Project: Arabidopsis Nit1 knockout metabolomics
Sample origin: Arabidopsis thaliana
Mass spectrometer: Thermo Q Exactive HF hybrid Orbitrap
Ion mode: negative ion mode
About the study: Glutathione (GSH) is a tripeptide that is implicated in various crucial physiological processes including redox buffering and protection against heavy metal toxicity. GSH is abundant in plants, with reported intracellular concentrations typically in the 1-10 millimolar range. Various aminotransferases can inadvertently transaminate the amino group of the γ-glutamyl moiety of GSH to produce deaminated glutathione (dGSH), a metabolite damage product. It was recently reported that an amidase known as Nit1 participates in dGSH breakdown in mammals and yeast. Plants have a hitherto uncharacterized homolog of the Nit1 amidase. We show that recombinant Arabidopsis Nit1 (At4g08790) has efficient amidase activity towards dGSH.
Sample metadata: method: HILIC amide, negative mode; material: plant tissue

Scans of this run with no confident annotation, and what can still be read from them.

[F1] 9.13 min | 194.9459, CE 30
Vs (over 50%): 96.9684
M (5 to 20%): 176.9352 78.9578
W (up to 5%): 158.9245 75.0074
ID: Likely inorganic or metal-containing ion.

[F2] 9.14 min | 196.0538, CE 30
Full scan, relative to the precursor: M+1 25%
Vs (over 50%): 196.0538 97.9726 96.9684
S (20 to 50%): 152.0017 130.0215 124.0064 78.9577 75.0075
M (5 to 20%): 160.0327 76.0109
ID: The ion is C6H11O7-. The selected precursor is its M+1 isotope peak.

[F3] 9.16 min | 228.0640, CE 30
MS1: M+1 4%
Vs (over 50%): 168.0423 [C4H11NO4P- (*[N+](C)(C)CCOP(=O)([O-])O)] 78.9578 [O3P- metaphosphate]
M (5 to 20%): 122.9837 [C2H4O4P-]
ID: [M+HCOO]- of C5H14NO4P, probably Phosphocholine, C[N+](C)(C)CCOP(=O)([O-])O.
Ranked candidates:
- 88% Phosphocholine, C[N+](C)(C)CCOP(=O)([O-])O as [M+HCOO]-
- 3% Demanyl phosphate, CN(C)CCOP(=O)(O)O as [M+CH3COO]-
- 9% none of these

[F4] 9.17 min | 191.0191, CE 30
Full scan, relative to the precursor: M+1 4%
Vs (over 50%): 111.0076 [C5H3O3- (CH4O4 lost)]
S (20 to 50%): 191.0191 [precursor] 173.0084 [C6H5O6- (H2O lost)] 85.0283 [C4H5O2-]
M (5 to 20%): 154.9977 129.0183 [C5H5O4- (CH2O3 lost)] 117.0182 [C4H5O4- (C2H2O3 lost)] 87.0075 [C3H3O3-] 73.0282 [C3H5O2-] 72.9918 [C2HO3-]
ID: Likely Citric acid, O=C(O)CC(O)(CC(=O)O)C(=O)O or a close isomer (C6H8O7, [M-H]-). Class: Carboxylic acids and derivatives.
Ranked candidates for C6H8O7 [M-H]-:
- 45% Citric acid, O=C(O)CC(O)(CC(=O)O)C(=O)O
- 55% none of these

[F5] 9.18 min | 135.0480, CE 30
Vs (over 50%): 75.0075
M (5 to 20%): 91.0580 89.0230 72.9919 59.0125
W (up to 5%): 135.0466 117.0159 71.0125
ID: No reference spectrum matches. No formula scored well. Small ions: 59.0125 C2H3O2-. The spectrum may be mixed.

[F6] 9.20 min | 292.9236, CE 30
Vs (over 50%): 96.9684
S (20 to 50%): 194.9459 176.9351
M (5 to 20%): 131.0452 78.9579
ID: Likely inorganic or metal-containing ion.

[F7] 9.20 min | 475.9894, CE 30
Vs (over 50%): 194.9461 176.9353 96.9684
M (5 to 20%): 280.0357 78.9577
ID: Likely inorganic or metal-containing ion.

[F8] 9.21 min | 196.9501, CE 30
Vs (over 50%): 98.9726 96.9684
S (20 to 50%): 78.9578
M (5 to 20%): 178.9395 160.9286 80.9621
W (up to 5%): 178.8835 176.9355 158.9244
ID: Likely inorganic or metal-containing ion.
